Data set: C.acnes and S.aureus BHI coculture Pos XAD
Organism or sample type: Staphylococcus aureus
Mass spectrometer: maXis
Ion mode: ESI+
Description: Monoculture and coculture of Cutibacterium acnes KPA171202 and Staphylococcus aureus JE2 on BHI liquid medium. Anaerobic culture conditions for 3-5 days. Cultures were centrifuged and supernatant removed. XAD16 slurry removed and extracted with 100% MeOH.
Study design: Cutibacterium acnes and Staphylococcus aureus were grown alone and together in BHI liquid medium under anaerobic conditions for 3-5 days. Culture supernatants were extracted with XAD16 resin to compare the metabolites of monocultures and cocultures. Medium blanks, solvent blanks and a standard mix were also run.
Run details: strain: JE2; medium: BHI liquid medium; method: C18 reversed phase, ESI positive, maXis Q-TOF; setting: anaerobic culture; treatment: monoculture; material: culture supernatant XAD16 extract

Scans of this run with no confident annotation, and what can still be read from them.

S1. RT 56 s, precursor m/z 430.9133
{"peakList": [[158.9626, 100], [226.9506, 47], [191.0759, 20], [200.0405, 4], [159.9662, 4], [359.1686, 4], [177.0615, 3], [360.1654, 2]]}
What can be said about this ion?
Likely salt cluster ion: C6O6F9Na4+. Confidence 0.95.

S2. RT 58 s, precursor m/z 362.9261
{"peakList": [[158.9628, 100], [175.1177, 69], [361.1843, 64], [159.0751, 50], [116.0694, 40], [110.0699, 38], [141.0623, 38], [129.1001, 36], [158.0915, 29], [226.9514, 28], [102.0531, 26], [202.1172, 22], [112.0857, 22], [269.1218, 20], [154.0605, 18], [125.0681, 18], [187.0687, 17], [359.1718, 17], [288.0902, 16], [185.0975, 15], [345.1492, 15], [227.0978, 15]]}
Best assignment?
Likely salt cluster ion: C5HO6F6Na4+. A better scan would help confirm this. Confidence 0.94.

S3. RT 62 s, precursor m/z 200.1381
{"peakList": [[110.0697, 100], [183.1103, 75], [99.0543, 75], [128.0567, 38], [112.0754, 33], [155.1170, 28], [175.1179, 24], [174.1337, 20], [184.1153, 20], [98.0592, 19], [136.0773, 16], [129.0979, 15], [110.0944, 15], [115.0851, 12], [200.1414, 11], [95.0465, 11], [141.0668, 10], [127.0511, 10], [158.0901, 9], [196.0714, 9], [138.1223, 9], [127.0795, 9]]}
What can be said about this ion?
Best ion formula, uncertain: C9H18N3O2+. The call may need more than this one scan.

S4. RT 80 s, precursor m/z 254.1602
{"peakList": [[195.1119, 100, "C10H15N2O2+"], [167.1165, 43, "C9H15N2O+"], [194.1279, 29, "C10H16N3O+"], [196.1152, 15], [254.1596, 15, "C11H20N5O2+ precursor"], [125.0693, 12], [98.0592, 11, "C5H8NO+"], [166.1332, 6, "C9H16N3+"], [168.1199, 4], [237.1354, 4], [110.0713, 4], [122.0945, 3], [220.1057, 3]]}
Annotation?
[M+H]+ of C11H19N5O2; a weak lead is Verpacamide A, NC(N)=NCCCC1NC(=O)C2CCCN2C1=O or something close to it. Class: Carboxylic acids and derivatives. Confidence 0.58.
Candidates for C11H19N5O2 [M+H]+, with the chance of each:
  0.58 Verpacamide A, NC(N)=NCCCC1NC(=O)C2CCCN2C1=O
  0.42 none of these

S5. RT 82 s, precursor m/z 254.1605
{"peakList": [[195.1112, 100], [167.1173, 40, "C9H15N2O+"], [194.1286, 22, "C10H16N3O+"], [196.1149, 13], [254.1602, 12, "C11H20N5O2+ precursor"], [125.0701, 11, "C6H9N2O+"], [98.0592, 8, "C5H8NO+"], [166.1338, 7, "C9H16N3+"], [110.0701, 6, "C5H8N3+"], [168.1189, 4], [220.1052, 3], [237.1355, 3], [122.0962, 2], [156.0748, 2]]}
Identity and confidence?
[M+H]+ of C11H19N5O2; a weak lead is Verpacamide A, NC(N)=NCCCC1NC(=O)C2CCCN2C1=O or something close to it. Class: Carboxylic acids and derivatives. Confidence 0.58.
Candidates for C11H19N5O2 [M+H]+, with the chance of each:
  0.58 Verpacamide A, NC(N)=NCCCC1NC(=O)C2CCCN2C1=O
  0.42 none of these

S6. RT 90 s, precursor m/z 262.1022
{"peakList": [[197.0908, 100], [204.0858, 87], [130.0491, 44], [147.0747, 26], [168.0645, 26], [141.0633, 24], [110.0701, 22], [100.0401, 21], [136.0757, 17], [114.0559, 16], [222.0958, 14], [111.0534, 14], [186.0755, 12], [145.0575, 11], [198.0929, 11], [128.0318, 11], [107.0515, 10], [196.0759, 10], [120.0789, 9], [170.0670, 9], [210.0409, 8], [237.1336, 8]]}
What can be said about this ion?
Ion C9H16N3O6+, likely [M+H]+ of C9H15N3O6; structure open.

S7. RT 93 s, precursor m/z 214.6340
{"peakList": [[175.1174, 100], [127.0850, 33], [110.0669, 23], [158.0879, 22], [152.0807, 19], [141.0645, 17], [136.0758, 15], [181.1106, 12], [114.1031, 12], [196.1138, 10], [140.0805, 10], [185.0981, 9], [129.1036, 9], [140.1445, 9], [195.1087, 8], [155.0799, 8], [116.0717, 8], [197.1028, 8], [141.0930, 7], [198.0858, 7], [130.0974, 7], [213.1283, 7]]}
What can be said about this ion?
No formula scored well. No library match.

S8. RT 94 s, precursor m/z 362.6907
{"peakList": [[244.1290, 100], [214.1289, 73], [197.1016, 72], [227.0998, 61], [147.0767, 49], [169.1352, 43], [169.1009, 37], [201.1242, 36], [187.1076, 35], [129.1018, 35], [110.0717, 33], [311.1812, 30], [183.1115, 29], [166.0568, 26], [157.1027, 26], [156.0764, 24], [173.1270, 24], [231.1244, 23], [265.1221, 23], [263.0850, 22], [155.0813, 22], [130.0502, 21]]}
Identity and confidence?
Fragments with one fitting formula: 130.0502 C5H8NO3+. No formula scored well. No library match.

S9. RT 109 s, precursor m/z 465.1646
{"peakList": [[127.0848, 100], [245.0755, 86, "C9H13N2O6+"], [175.0886, 67, "C7H15N2OS+"], [134.0432, 37], [217.0811, 24, "C8H13N2O5+"], [203.0838, 23], [227.0647, 22, "C9H11N2O5+"], [189.0849, 19], [233.0953, 17], [171.0749, 15, "C7H11N2O3+"], [187.1066, 13, "C8H15N2O3+"], [104.0515, 12, "C4H10NS+"], [261.0906, 9], [246.0777, 9], [199.0689, 9], [263.0883, 9], [181.0597, 9, "C8H9N2O3+"], [148.0594, 8, "C5H10NO4+"], [188.0708, 8, "C11H10NO2+"], [176.0910, 7], [247.1270, 7], [102.0533, 7]]}
Best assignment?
Ion C17H29N4O9S+, likely [M+H]+ of C17H28N4O9S; structure open. Class: Polypeptides. Confidence 0.99.
Candidates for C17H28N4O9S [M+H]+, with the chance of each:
  0.22 CSCCC(NC(=O)C(C)N)C(=O)NC(CCC(=O)O)C(=O)NC(CC(=O)O)C(=O)O (in silico)
  0.78 none of these

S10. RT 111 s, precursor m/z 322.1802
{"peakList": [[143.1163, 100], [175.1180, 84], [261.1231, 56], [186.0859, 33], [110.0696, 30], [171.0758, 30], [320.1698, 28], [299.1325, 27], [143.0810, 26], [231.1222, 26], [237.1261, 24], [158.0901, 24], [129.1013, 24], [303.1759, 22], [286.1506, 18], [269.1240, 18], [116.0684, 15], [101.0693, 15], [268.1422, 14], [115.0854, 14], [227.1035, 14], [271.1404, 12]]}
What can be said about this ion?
Fragments with one fitting formula: 143.0810 C6H11N2O2+, 115.0854 C5H11N2O+. No formula scored well. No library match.

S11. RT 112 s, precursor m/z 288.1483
{"peakList": [[181.0958, 100, "C9H13N2O2+"], [229.0994, 78, "C10H17N2O2S+"], [288.1476, 18, "C11H22N5O2S+ precursor"], [163.0852, 18, "C9H11N2O+"], [153.1013, 10, "C8H13N2O+"], [153.0651, 9, "C7H9N2O2+"], [182.0995, 9], [201.1051, 8, "C9H17N2OS+"], [230.1036, 8], [125.0690, 7], [110.0694, 7], [129.1019, 6, "C6H13N2O+"], [228.1150, 5, "C10H18N3OS+"], [187.1419, 5], [175.1168, 4], [271.1194, 4], [231.0955, 4], [120.0775, 3], [183.0996, 3], [136.0742, 3], [139.0499, 3], [159.0740, 3]]}
Identity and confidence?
Ion C11H22N5O2S+, likely [M+H]+ of C11H21N5O2S; structure open. Confidence 0.89.
Candidates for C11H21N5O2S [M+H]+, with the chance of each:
  0.20 CSCCC1NC(=O)C(CCCNC(=N)N)NC1=O (in silico)
  0.80 none of these

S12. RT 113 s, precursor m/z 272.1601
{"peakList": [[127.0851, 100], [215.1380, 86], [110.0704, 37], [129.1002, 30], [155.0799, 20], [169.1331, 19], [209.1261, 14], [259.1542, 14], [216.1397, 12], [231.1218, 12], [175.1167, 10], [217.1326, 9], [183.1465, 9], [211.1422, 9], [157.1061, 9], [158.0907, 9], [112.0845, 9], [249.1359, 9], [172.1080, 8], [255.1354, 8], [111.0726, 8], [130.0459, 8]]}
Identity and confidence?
The ion is C12H22N3O4+. A better scan would help confirm this.

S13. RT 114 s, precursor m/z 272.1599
{"peakList": [[215.1388, 100, "C10H19N2O3+"], [127.0858, 60, "C6H11N2O+"], [110.0700, 44, "C5H8N3+"], [155.0819, 24, "C7H11N2O2+"], [231.1230, 23], [129.0998, 13], [249.1326, 11], [216.1397, 10], [130.0481, 9], [175.1185, 9], [120.0813, 9, "C8H10N+"], [128.0878, 9], [266.1220, 7], [221.1324, 7], [147.1103, 6], [157.1102, 6], [255.1363, 6], [130.0878, 5], [115.0841, 5], [128.0706, 5, "C6H10NO2+"], [152.1404, 5], [111.0744, 5]]}
Annotation?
Ion C12H22N3O4+, likely [M+H]+ of C12H21N3O4; structure open. Confidence 0.84.
Candidates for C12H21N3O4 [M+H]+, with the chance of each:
  0.29 Gly-Pro-Val, CC(C)C(NC(=O)C1CCCN1C(=O)CN)C(=O)O
  0.71 none of these

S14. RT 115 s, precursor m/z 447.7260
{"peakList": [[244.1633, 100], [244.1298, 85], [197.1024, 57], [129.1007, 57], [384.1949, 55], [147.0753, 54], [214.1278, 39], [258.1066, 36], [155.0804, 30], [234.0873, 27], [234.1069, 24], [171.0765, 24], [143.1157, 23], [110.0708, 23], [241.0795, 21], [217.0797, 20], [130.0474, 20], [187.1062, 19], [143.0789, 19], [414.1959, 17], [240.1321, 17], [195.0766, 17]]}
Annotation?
Fragments with one fitting formula: 147.0753 C5H11N2O3+. No formula scored well. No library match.

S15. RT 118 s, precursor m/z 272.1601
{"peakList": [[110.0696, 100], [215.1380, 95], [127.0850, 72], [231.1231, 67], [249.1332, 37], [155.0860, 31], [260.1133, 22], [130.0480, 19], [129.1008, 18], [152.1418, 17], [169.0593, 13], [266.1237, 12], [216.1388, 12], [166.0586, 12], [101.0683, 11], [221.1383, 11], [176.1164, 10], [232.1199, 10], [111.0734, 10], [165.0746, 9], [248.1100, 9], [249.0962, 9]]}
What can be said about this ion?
Best ion formula, uncertain: C12H22N3O4+. A better scan would help confirm this.

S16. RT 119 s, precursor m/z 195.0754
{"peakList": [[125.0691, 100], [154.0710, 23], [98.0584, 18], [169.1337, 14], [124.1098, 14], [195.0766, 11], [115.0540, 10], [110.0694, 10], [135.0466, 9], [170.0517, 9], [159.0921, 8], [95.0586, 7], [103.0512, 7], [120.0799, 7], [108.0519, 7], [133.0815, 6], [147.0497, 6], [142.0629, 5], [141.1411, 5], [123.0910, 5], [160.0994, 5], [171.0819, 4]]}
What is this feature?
The ion is C9H11N2O3+. A better scan would help confirm this. Much of the strong signal is not assigned to this ion.

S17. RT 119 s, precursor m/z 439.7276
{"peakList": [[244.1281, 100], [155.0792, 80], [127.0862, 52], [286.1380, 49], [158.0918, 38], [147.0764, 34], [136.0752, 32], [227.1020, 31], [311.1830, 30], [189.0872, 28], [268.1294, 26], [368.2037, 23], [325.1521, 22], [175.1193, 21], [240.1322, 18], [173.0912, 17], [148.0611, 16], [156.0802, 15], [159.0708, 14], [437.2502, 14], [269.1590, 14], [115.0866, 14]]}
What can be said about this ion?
Fragments with one fitting formula: 173.0912 C7H13N2O3+, 115.0866 C5H11N2O+. No formula scored well. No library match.

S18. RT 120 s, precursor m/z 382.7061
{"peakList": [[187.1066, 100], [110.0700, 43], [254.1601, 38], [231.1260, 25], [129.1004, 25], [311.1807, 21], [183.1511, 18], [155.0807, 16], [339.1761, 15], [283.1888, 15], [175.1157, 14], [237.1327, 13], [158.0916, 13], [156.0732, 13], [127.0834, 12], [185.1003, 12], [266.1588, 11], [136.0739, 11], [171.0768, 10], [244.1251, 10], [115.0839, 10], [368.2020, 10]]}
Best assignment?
Fragments with one fitting formula: 158.0916 C6H12N3O2+. No formula scored well. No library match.

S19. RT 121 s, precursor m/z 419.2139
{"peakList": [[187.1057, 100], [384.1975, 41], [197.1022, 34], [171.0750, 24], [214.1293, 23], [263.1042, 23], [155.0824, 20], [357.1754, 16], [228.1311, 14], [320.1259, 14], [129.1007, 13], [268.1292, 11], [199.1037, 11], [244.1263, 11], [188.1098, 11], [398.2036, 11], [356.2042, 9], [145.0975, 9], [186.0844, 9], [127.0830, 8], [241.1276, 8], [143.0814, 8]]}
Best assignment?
No formula scored well. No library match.

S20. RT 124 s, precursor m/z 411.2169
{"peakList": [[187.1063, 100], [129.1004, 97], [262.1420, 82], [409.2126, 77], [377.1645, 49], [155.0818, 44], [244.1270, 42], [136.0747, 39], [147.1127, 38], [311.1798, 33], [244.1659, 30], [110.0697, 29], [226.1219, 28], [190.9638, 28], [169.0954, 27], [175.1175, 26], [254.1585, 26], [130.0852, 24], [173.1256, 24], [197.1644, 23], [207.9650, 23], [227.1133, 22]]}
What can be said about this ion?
No formula scored well. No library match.

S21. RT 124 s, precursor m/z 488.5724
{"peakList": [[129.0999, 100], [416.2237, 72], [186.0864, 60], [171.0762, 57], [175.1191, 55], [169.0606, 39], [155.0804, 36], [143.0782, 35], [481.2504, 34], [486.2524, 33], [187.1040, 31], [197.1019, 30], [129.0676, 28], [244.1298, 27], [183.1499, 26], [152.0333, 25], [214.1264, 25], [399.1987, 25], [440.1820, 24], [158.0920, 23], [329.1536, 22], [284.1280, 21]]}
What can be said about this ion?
No formula scored well. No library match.

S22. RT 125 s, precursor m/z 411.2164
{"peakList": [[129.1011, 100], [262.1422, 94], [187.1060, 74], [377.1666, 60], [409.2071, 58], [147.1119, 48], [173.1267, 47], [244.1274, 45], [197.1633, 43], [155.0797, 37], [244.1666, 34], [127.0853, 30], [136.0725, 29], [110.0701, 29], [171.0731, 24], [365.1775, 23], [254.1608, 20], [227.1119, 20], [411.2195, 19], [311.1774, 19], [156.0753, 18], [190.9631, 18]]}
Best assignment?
Fragments with one fitting formula: 147.1119 C6H15N2O2+, 110.0701 C5H8N3+. Possible markers: 110.0701 (histidine immonium). No formula scored well. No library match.
